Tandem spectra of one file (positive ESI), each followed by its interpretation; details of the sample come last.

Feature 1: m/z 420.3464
133.0646 10 C9H9O+
177.0909 77 C11H13O2+
270.2787 100 C17H36NO+
322.3463 3
420.3470 45 C26H46NO3+ (precursor)
Result: Best ion formula, uncertain: C26H46NO3+. Class: Benzene and substituted derivatives. Estimated probability 0.79. Retention 27.3 min.

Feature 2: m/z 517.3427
151.1117 5 C10H15O+
197.0725 3
199.0517 5 C9H12O3P+
215.0826 3
255.1141 8 C13H20O3P+
291.1143 26 C16H20O3P+
329.1663 3
347.1768 100 C20H28O3P+
385.2288 12
387.2079 8 C23H32O3P+
403.2392 18 C24H36O3P+
405.2182 24 C23H34O4P+
441.2912 22
443.2704 4 C27H40O3P+
461.2810 13 C27H42O4P+
517.3439 2 C31H50O4P+ (precursor)
Result: Best ion formula, uncertain: C31H50O4P+. Estimated probability 0.55. Retention 27.0 min.

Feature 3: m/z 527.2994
149.0113 3
159.0497 5
163.0935 9
201.0549 5 C12H9O3+
205.1040 6
213.0889 2
219.0768 4
231.0816 7
249.0894 10
257.1497 2
270.2675 2
275.1554 4
287.1592 5
305.1658 15
309.1297 2
323.1896 4
365.2123 67
379.2166 3
397.2302 2
415.1593 3
453.2747 3
470.3806 3
471.2743 100 C28H39O6+
508.4723 3
509.3718 7
Result: C31H43O7+; most likely C31H42O7 as [M+H]+. No structure assigned. This scan alone may not settle the call. Estimated probability 0.80. Retention 27.6 min.
Structure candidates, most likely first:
CC(C)(C)c1cc(CCC(=O)OCC2(COC(=O)CCc3ccc(O)c(C(C)(C)C)c3)COC2)ccc1O as [M+H]+ (in silico) 14%
CC(C)(C)c1cc(CCC(=O)OCC(CO)(CO)COC(=O)CCc2ccc(O)c(C(C)(C)C)c2)ccc1O as [M+H-H2O]+ 8%
none of these 78%

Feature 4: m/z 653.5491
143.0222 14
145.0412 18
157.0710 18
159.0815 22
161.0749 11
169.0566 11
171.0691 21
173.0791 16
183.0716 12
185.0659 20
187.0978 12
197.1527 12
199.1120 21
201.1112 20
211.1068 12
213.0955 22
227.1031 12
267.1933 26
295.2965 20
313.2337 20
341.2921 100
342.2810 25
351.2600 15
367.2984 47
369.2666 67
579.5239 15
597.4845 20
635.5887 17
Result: Ion formula C43H73O4+; adduct and structure open. This scan alone may not settle the call. Much of the strong signal is not assigned to this ion. Retention 27.3 min.

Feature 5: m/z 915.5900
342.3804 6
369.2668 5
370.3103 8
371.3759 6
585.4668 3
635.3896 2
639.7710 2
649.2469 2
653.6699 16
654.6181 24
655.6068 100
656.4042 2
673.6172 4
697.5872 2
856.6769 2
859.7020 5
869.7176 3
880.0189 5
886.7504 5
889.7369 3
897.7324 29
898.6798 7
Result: Best ion formula, uncertain: C49H88O13P+. This scan alone may not settle the call. Retention 27.0 min.

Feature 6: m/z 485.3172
317.1298 21 C18H22O3P+
373.1921 76 C22H30O3P+
429.2545 100 C26H38O3P+
Result: Best ion formula, uncertain: C30H46O3P+. Class: Benzene and substituted derivatives. Estimated probability 0.64. Retention 27.3 min.

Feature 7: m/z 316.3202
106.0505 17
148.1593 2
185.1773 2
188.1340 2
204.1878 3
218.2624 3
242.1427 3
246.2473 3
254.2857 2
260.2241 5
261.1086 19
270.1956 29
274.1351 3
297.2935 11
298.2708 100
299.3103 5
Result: Best ion formula, uncertain: C19H42NO2+. Much of the strong signal is not assigned to this ion. Retention 27.4 min.

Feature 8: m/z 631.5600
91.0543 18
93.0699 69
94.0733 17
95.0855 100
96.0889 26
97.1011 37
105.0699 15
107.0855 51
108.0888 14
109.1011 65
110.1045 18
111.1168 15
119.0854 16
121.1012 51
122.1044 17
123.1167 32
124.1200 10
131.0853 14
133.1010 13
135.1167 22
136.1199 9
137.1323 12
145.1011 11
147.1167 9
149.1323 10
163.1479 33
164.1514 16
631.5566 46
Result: Candidate ion formulas, none certain: C36H75N2O6+ (score 0.11, explains 76%). Small ions: 163.1479 C12H19+, 149.1323 C11H17+, 147.1167 C11H15+, 145.1011 C11H13+, 137.1323 C10H17+, 135.1167 C10H15+, 133.1010 C10H13+, 131.0853 C10H11+, 123.1167 C9H15+, 121.1012 C9H13+, 119.0854 C9H11+, 111.1168 C8H15+, 109.1011 C8H13+, 107.0855 C8H11+, 105.0699 C8H9+, 97.1011 C7H13+, 95.0855 C7H11+, 93.0699 C7H9+, 91.0543 C7H7+. Possible markers: 91.0543 (benzyl or tropylium). Retention 27.5 min.

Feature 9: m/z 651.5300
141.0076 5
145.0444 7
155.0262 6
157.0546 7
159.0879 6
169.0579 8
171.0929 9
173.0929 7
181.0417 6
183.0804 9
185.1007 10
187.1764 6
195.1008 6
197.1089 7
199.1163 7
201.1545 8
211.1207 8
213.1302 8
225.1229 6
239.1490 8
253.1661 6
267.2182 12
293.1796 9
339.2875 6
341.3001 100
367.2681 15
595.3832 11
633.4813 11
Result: Ion formula C43H71O4+; adduct and structure open. This scan alone may not settle the call. Much of the strong signal is not assigned to this ion. Retention 27.2 min.

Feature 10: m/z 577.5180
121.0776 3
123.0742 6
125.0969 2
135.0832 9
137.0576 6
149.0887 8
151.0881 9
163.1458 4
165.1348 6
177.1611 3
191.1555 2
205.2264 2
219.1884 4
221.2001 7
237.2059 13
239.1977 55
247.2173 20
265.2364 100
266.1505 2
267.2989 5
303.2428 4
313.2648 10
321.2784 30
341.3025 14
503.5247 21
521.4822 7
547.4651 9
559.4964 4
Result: Ion formula C37H69O4+; adduct and structure open. This scan alone may not settle the call. Much of the strong signal is not assigned to this ion. Retention 27.1 min.

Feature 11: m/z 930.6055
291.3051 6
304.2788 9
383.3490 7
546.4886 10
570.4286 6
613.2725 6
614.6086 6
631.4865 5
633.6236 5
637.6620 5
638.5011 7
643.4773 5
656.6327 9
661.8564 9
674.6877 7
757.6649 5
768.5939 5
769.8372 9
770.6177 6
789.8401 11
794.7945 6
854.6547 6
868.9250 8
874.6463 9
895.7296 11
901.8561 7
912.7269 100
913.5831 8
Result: Best ion formula, uncertain: C49H89NO13P+. This scan alone may not settle the call. Much of the strong signal is not assigned to this ion. Retention 27.3 min.

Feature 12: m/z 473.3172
305.1298 12 C17H22O3P+
361.1920 100 C21H30O3P+
417.2543 25 C25H38O3P+
Result: Best ion formula, uncertain: C29H46O3P+. Class: Benzene and substituted derivatives. Estimated probability 0.72. Retention 27.5 min.
Structure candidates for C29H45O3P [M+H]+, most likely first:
CC(C)(C)c1ccc(OP(C)(=O)Oc2ccc(C(C)(C)C)cc2C(C)(C)C)c(C(C)(C)C)c1 30%
bis(2,4-ditert-butylphenyl) methyl phosphite, COP(Oc1ccc(C(C)(C)C)cc1C(C)(C)C)Oc1ccc(C(C)(C)C)cc1C(C)(C)C 11%
Cc1cc(C(C)(C)C)c(OP(O)Oc2ccc(C(C)(C)C)cc2C(C)(C)C)c(C(C)(C)C)c1 4%
Cc1cc(C(C)(C)C)cc(C(C)(C)C)c1OP(O)Oc1ccc(C(C)(C)C)cc1C(C)(C)C 3%
none of these 52%

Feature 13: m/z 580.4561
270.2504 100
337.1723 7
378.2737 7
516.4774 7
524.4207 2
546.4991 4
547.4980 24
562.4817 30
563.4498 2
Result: Best ion formula, uncertain: C34H62NO6+. This scan alone may not settle the call. Much of the strong signal is not assigned to this ion. Retention 27.1 min.

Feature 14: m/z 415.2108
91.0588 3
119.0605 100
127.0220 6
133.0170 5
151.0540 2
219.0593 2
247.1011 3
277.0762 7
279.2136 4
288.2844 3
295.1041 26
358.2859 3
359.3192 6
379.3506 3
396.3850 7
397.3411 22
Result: Best ion formula, uncertain: C24H31O6+. This scan alone may not settle the call. Much of the strong signal is not assigned to this ion. Retention 27.3 min.

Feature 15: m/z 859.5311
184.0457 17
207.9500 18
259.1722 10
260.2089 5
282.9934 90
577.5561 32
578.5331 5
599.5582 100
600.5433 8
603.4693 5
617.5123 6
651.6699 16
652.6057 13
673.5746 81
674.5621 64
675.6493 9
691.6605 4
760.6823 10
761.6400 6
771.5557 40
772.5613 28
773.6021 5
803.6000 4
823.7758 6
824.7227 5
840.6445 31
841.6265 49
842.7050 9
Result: Best ion formula, uncertain: C45H80O13P+. This scan alone may not settle the call. Retention 27.2 min.

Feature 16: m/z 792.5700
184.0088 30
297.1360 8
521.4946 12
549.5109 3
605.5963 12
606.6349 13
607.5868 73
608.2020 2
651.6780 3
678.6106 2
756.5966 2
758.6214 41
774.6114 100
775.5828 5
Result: Best ion formula, uncertain: C42H83NO10P+. This scan alone may not settle the call. Much of the strong signal is not assigned to this ion. Retention 27.7 min.

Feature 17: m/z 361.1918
249.0674 100 C13H14O3P+
305.1299 87 C17H22O3P+
361.1920 23 C21H30O3P+ (precursor)
Result: Best ion formula, uncertain: C21H30O3P+. Class: Benzene and substituted derivatives. Estimated probability 0.63. Retention 27.7 min.
Structure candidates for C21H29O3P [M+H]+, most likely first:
CC(C)(C)c1ccc(OP(C)(=O)Oc2ccc(C(C)(C)C)cc2)cc1 19%
CC(C)(C)c1ccccc1OP(C)(=O)Oc1ccccc1C(C)(C)C (in silico) 3%
none of these 78%

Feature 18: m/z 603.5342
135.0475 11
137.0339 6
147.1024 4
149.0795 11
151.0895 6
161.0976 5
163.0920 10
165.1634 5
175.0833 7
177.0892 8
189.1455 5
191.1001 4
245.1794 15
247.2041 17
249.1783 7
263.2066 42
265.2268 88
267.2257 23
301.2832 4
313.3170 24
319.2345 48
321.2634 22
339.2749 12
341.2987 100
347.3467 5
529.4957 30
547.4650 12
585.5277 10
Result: Best ion formula, uncertain: C39H71O4+. This scan alone may not settle the call. Much of the strong signal is not assigned to this ion. Retention 27.2 min.

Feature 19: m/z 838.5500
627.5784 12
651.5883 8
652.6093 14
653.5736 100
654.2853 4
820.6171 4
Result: A weak lead: PS 40:6, C46H78NO10P, [M+H]+. The selected precursor is its M+2 isotope peak. Estimated probability 0.68. Retention 27.0 min.

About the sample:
Organism: Homo sapiens
MS platform: LTQ Orbitrap Velos
Preparation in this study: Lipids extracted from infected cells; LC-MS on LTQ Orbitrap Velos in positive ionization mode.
Time: 48 h post-infection
Dose: MOI 5
Strain: 2B4
Treatment: mock infection
Material: cells
Method: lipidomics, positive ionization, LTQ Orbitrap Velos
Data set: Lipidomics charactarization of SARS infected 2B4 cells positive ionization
Tags: proteomics
MassIVE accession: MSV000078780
